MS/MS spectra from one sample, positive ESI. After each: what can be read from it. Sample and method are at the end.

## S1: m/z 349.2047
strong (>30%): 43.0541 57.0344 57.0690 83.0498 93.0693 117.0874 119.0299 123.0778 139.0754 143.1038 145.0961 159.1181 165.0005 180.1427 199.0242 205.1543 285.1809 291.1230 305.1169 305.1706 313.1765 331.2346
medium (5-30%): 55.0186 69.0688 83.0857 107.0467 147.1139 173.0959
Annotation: Small ions: 93.0693 C7H9+, 83.0857 C6H11+, 83.0498 C5H7O+, 57.0690 C4H9+, 55.0186 C3H3O+, 43.0541 C3H7+.

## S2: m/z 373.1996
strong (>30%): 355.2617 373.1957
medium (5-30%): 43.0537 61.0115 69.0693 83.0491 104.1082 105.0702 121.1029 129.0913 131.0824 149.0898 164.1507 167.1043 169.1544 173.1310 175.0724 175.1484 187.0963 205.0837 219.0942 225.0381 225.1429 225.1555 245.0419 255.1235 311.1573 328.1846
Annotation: Small ions: 129.0913 C7H13O2+, 105.0702 C8H9+, 83.0491 C5H7O+, 69.0693 C5H9+, 43.0537 C3H7+.

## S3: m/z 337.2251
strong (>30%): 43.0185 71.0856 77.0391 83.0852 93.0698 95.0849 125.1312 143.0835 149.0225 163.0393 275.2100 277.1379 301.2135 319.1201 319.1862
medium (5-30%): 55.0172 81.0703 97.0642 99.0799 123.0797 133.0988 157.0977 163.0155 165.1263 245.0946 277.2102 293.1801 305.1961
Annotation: Small ions: 95.0849 C7H11+, 93.0698 C7H9+, 83.0852 C6H11+, 81.0703 C6H9+, 77.0391 C6H5+, 71.0856 C5H11+, 55.0172 C3H3O+, 43.0185 C2H3O+.

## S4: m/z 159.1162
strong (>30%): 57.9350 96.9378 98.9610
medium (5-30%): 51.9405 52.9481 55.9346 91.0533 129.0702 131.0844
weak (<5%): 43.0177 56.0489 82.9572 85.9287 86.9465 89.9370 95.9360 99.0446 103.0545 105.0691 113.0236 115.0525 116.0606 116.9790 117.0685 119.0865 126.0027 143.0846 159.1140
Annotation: Tentative composition C12H15+. The call may need more than this one scan. Some main peaks are unassigned, so the spectrum may be mixed.

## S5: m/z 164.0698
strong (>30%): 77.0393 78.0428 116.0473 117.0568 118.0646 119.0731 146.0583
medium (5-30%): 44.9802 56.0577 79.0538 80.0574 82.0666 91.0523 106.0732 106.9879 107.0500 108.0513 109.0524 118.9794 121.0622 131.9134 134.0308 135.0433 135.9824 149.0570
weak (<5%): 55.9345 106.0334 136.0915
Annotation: C9H10NO2+; most likely C9H9NO2 as [M+H]+. No structure assigned.

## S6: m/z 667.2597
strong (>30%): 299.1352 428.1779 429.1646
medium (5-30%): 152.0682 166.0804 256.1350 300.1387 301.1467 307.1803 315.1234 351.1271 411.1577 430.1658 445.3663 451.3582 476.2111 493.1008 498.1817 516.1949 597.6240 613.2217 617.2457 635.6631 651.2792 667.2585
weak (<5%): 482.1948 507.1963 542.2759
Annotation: Ranked ion formulas (unconfirmed): C33H39N4O11+, score 0.17.

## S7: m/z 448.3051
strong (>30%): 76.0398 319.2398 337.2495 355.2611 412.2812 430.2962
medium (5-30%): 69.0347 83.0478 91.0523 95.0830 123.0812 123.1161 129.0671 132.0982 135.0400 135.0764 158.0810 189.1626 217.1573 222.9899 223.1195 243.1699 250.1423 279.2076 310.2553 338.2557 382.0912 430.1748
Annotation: Composition C26H42NO5+; not identified further.

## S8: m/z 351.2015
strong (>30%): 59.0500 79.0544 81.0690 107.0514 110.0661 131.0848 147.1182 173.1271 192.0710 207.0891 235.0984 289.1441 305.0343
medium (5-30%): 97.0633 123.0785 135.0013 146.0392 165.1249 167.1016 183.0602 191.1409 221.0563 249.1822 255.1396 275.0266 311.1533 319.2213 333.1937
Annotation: Small ions: 131.0848 C10H11+, 81.0690 C6H9+, 79.0544 C6H7+. Ranked ion formulas (unconfirmed): C17H27N4O4+, score 0.16.

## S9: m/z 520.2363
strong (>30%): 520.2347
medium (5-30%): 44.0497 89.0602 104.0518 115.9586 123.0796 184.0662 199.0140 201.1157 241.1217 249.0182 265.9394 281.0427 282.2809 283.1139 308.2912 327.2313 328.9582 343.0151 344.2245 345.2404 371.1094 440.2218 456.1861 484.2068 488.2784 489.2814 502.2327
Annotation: Small ions: 89.0602 C4H9O2+, 44.0497 C2H6N+. Possible markers: 89.0602 (polyethylene glycol unit).

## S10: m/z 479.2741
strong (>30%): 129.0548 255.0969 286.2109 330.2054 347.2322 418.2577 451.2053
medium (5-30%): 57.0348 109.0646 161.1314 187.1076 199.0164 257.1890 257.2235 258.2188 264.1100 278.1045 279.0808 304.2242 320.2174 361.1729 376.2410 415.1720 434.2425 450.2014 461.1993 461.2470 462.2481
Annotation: Neutral losses: NH3 to 462.2481, C5H8O4 to 347.2322. Small ions: 161.1314 C12H17+, 129.0548 C6H9O3+.

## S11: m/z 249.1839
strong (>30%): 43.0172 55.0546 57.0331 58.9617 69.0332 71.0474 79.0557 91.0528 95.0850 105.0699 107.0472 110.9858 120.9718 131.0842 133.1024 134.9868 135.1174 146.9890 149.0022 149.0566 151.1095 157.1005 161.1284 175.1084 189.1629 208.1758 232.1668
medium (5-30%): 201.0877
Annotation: Tentative composition C16H25O2+. Some main peaks are unassigned, so the spectrum may be mixed.

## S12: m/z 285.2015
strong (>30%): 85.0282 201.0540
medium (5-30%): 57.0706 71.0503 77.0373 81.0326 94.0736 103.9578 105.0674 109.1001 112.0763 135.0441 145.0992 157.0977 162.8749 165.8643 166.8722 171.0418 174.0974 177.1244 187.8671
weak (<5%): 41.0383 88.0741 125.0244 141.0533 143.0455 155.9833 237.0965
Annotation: Small ions: 112.0763 C6H10NO+, 85.0282 C4H5O2+, 57.0706 C4H9+.

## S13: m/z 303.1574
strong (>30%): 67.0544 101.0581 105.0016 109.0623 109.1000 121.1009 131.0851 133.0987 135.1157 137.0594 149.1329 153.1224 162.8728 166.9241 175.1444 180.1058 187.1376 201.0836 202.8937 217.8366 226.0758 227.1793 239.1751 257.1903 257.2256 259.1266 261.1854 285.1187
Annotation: Small ions: 149.1329 C11H17+, 131.0851 C10H11+, 121.1009 C9H13+, 67.0544 C5H7+.

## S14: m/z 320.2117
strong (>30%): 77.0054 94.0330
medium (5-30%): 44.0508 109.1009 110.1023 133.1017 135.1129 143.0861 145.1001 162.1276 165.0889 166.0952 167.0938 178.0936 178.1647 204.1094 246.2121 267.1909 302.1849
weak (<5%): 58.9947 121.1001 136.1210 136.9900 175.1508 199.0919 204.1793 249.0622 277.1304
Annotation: Small ions: 162.1276 C11H16N+, 143.0861 C11H11+, 135.1129 C5H15N2O2+, 133.1017 C10H13+, 109.1009 C8H13+.

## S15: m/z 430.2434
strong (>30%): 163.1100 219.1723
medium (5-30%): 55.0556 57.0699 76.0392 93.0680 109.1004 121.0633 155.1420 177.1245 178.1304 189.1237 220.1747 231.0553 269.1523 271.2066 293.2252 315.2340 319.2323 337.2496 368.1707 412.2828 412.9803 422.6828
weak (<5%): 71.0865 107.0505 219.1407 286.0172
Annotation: Small ions: 109.1004 C8H13+, 76.0392 C2H6NO2+, 57.0699 C4H9+.

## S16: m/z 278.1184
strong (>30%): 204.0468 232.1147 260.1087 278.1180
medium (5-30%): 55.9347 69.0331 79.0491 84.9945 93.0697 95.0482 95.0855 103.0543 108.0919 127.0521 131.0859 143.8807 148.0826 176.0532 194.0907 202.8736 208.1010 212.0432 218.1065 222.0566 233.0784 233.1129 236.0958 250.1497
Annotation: Neutral losses: H2O to 260.1087, C4H8 to 222.0566. Small ions: 131.0859 C10H11+, 103.0543 C8H7+, 95.0855 C7H11+, 93.0697 C7H9+.

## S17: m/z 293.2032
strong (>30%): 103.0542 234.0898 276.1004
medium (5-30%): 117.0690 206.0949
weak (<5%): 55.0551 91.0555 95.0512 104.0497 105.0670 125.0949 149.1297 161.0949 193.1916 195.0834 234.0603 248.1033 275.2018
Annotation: Small ions: 117.0690 C9H9+, 103.0542 C8H7+.

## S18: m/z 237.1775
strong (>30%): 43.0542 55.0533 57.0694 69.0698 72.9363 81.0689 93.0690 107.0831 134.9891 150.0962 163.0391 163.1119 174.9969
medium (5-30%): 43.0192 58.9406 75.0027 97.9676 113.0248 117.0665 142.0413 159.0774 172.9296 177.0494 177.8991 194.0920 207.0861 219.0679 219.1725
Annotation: Unassigned.

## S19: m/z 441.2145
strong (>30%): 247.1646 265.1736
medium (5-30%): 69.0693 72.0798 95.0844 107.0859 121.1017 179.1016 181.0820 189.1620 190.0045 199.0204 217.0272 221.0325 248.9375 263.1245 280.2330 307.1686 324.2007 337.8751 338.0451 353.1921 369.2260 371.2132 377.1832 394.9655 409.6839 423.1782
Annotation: Small ions: 121.1017 C9H13+, 107.0859 C8H11+, 69.0693 C5H9+.

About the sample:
Species: Homo sapiens
Mass spectrometer: 6545 Q-TOF LC/MS
Project: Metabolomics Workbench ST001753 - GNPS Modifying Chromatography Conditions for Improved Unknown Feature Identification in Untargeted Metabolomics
Keywords: GNPS
Accession: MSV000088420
